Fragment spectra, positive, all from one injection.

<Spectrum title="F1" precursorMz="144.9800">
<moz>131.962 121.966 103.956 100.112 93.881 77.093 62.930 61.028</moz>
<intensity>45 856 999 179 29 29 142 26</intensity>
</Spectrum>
Likely inorganic or metal-containing ion. (p = 0.80). Retention 13.0 min.

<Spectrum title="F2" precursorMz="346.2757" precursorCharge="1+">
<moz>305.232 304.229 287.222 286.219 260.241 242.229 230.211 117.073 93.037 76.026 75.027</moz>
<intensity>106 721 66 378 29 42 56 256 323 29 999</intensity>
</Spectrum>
Losses from the precursor: C3H6 to 304.229. Tentative formulas, best first: C19H40NO2S+ (score 0.22, explains 79%). Retention 13.0 min.

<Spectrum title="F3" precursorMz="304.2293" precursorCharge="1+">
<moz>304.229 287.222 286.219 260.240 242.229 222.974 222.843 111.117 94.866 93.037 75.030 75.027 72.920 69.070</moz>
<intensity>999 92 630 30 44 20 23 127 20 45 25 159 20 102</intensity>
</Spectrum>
Losses from the precursor: H2O to 286.219. Tentative formulas, best first: C16H34NO2S+ (score 0.53, explains 62%). The first would be C16H33NO2S as [M+H]+. Under C16H34NO2S+: assigned ions: 286.219 C16H32NOS+, 260.240 C15H34NS+, 111.117 C8H15+, 93.037 C3H9OS+, 75.027 C3H7S+, 69.070 C5H9+. Retention 13.0 min.

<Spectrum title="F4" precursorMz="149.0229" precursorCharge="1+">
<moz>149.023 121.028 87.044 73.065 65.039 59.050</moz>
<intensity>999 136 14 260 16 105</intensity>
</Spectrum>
Ion formula C8H5O3+; adduct and structure open. Retention 13.0 min.

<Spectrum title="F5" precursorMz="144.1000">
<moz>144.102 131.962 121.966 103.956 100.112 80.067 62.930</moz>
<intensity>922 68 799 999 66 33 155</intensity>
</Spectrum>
Likely inorganic or metal-containing ion. (p = 0.80). Retention 13.0 min.

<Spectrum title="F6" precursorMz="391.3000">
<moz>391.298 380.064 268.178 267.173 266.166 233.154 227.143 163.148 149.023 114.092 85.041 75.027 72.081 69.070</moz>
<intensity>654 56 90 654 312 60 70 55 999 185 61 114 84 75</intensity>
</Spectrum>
Fragments with one fitting formula: 163.148 C12H19+, 114.092 C6H12NO+, 72.081 C4H10N+, 69.070 C5H9+. Retention 13.0 min.

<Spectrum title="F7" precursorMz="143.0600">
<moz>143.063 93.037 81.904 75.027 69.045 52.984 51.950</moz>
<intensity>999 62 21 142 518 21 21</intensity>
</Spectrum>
Fragments with one fitting formula: 69.045 C3H5N2+. Tentative formulas, best first: C9H7N2+ (score 0.68, explains 40%). The first would be C9H6N2 as [M+H]+. Retention 13.0 min.

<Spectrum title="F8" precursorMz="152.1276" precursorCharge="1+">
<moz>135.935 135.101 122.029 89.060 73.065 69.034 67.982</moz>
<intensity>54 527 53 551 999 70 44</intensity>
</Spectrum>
[M+NH4]+ of C6H14O3, probably 2-(2-Ethoxyethoxy)ethanol, CCOCCOCCO. (p = 0.80). Retention 13.1 min.
Annotated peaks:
- 69.034 C4H5O+
- 73.065 C4H9O+
- 89.060 C4H9O2+
- 135.101 C6H15O3+
Candidates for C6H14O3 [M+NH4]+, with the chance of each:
- 0.80 2-(2-Ethoxyethoxy)ethanol, CCOCCOCCO
- 0.20 something else

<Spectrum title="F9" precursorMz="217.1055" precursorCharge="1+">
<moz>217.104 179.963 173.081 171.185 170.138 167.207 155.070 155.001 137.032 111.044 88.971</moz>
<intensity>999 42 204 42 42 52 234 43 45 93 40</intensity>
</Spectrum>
Fragments with one fitting formula: 155.070 C8H11O3+, 111.044 C6H7O2+. Tentative formulas, best first: C10H17O5+ (score 0.18, explains 46%). Retention 13.1 min.

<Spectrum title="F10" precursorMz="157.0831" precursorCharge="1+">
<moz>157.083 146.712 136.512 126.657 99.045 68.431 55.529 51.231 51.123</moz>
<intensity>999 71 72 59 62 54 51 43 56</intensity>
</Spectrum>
Best ion formula, uncertain: C6H14NaO3+. Another ion of the same compound would help confirm this. Retention 13.1 min.

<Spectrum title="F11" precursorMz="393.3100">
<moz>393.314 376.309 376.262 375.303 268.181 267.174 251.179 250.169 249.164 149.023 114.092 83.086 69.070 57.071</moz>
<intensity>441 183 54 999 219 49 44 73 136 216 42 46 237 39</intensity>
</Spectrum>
Fragments with one fitting formula: 69.070 C5H9+. Tentative formulas, best first: C21H46O4P+ (score 0.08, explains 56%). Retention 13.1 min.

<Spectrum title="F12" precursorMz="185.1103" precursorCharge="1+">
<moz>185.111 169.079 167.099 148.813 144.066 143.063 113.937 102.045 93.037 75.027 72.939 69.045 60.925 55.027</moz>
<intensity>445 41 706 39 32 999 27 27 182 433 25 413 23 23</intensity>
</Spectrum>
Losses from the precursor: H2O to 167.099, C3H6 to 143.063. Fragments with one fitting formula: 69.045 C3H5N2+. Retention 13.1 min.

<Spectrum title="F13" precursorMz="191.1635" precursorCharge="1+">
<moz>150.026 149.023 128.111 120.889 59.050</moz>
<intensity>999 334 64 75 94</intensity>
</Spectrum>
Best ion formula, uncertain: C10H23O3+. This spectrum alone may not be enough to confirm it. Some main peaks are unassigned, so the spectrum may be mixed. Retention 13.2 min.

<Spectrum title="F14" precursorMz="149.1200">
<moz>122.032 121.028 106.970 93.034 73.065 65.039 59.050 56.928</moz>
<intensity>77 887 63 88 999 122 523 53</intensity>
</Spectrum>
Unassigned. Retention 13.2 min.

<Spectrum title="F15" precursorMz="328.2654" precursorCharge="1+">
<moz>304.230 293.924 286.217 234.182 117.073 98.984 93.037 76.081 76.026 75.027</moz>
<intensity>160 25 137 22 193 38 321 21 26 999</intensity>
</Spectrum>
Tentative formulas, best first: C19H38NOS+ (score 0.18, explains 50%). Retention 13.3 min.

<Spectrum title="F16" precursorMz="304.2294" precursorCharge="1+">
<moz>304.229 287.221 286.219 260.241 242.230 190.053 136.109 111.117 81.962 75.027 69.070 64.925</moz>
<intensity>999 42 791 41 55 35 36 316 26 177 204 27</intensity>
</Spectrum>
Losses from the precursor: H2O to 286.219. Fragments with one fitting formula: 111.117 C8H15+, 69.070 C5H9+. Tentative formulas, best first: C16H34NO2S+ (score 0.49, explains 69%). Retention 13.4 min.

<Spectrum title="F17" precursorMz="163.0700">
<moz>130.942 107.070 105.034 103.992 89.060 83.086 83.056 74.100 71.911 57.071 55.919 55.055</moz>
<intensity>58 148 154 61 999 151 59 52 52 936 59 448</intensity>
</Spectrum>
Fragments with one fitting formula: 107.070 C4H11O3+, 89.060 C4H9O2+. Commonly read as 89.060 (polyethylene glycol unit), though other structures fit. Tentative formulas, best first: C5H11N2O4+ (score 0.36, explains 58%). Retention 13.4 min.

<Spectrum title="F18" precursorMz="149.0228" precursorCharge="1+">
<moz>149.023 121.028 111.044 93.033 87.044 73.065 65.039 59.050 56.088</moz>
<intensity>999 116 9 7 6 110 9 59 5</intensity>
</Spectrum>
Ion formula C8H5O3+; adduct and structure open. Retention 13.4 min.

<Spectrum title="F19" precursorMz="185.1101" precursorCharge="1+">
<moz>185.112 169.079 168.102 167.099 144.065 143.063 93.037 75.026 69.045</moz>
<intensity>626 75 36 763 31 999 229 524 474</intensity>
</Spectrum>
Losses from the precursor: H2O to 167.099, C3H6 to 143.063. Fragments with one fitting formula: 69.045 C3H5N2+. Retention 13.5 min.

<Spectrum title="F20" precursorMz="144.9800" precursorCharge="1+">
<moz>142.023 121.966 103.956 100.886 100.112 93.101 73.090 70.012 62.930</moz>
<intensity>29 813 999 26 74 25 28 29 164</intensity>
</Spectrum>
Likely inorganic or metal-containing ion. (p = 0.80). Retention 13.5 min.

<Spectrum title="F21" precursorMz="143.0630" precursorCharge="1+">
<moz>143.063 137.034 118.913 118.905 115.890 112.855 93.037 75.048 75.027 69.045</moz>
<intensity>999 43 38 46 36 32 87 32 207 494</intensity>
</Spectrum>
C6H11N2S+; most likely C6H10N2S as [M+H]+. No structure assigned. A better scan would help confirm this. (p = 0.81). Retention 13.6 min.
Annotated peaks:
- 69.045 C3H5N2+
- 75.027 C3H7S+
- 143.063 precursor
Candidates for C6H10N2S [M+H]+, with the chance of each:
- 0.43 3-imidazol-1-ylpropane-1-thiol, SCCCn1ccnc1
- 0.03 1-imidazol-1-ylpropane-2-thiol, CC(S)Cn1ccnc1
- 0.54 something else

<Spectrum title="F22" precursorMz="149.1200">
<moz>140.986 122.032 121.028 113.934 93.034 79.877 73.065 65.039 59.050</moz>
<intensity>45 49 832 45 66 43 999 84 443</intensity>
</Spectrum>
No confident match or formula. Retention 13.6 min.

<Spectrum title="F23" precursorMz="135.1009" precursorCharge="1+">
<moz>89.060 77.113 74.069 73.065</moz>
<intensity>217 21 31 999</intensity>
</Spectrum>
[M+H]+ of C6H14O3, probably 2-(2-Ethoxyethoxy)ethanol, CCOCCOCCO. Class: Organooxygen compounds. (p = 0.80). Retention 13.6 min.
Annotated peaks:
- 73.065 C4H9O+
- 89.060 C4H9O2+
Candidates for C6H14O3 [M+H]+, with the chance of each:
- 0.80 2-(2-Ethoxyethoxy)ethanol, CCOCCOCCO
- 0.20 something else

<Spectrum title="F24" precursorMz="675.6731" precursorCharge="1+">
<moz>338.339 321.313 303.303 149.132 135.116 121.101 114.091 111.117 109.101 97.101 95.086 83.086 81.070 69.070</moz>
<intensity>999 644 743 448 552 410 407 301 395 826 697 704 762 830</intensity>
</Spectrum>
Ion formula C44H87N2O2+; adduct and structure open. (p = 0.99). Retention 13.7 min.
Annotated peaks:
- 69.070 C5H9+
- 81.070 C6H9+
- 83.086 C6H11+
- 95.086 C7H11+
- 97.101 C7H13+
- 109.101 C8H13+
- 111.117 C8H15+
- 114.091 C6H12NO+
- 121.101 C9H13+
- 135.116 C10H15+
- 149.132 C11H17+
- 303.303 C22H39+

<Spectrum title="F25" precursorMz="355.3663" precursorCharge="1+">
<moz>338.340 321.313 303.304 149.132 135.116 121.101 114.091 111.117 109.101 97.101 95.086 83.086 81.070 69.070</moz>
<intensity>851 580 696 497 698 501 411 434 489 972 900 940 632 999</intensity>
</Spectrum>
A weak lead: FA 22:1 amide, C22H43NO, [M+NH4]+. (p = 0.60). Retention 13.7 min.
Annotated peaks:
- 69.070 C5H9+
- 81.070 C6H9+
- 83.086 C6H11+
- 95.086 C7H11+
- 97.101 C7H13+
- 109.101 C8H13+
- 111.117 C8H15+
- 114.091 C6H12NO+
- 121.101 C9H13+
- 135.116 C10H15+
- 149.132 C11H17+
- 338.340 C22H44NO+

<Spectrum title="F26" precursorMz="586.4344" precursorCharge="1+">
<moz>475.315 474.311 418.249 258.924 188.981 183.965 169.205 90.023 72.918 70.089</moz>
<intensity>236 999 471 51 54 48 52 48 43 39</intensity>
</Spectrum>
Best ion formula, uncertain: C36H61NO3P+. (p = 0.66). Retention 13.8 min.
Annotated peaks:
- 418.249 C24H37NO3P+
- 474.311 C28H45NO3P+

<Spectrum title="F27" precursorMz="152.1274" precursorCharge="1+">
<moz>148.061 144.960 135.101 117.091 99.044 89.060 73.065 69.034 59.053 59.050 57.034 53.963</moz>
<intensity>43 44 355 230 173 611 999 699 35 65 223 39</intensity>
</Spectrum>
[M+NH4]+ of C6H14O3, probably 2-(2-Ethoxyethoxy)ethanol, CCOCCOCCO. Class: Organooxygen compounds. (p = 0.77). Retention 13.8 min.
Annotated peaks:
- 57.034 C3H5O+
- 59.050 C3H7O+
- 69.034 C4H5O+
- 73.065 C4H9O+
- 89.060 C4H9O2+
- 117.091 C6H13O2+
- 135.101 C6H15O3+
Candidates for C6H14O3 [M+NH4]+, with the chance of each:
- 0.77 2-(2-Ethoxyethoxy)ethanol, CCOCCOCCO
- 0.23 something else

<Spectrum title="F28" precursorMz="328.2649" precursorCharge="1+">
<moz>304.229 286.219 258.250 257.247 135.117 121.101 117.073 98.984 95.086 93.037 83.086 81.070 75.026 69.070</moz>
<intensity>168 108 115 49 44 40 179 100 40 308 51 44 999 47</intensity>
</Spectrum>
Losses from the precursor: C3H6 to 286.219. Fragments with one fitting formula: 83.086 C6H11+. Tentative formulas, best first: C19H38NOS+ (score 0.23, explains 78%). Retention 13.8 min.

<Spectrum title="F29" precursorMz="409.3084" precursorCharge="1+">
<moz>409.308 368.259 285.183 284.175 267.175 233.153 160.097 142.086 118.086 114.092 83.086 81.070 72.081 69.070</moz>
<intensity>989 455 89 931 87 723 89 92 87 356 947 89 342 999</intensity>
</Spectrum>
Best ion formula, uncertain: C28H41O2+. This spectrum alone may not be enough to confirm it. (p = 0.74). Retention 13.8 min.
Annotated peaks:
- 69.070 C5H9+
- 81.070 C6H9+
- 83.086 C6H11+
- 233.153 C15H21O2+
- 267.175 C19H23O+
- 409.308 precursor

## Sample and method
Listed for the study as a whole: Bacteria, Fungi
Mass spectrometer: Q Exactive Plus
Material: building material coupon swab
Setting: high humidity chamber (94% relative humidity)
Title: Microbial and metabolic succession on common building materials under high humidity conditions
Keywords: metabolomics, built environment
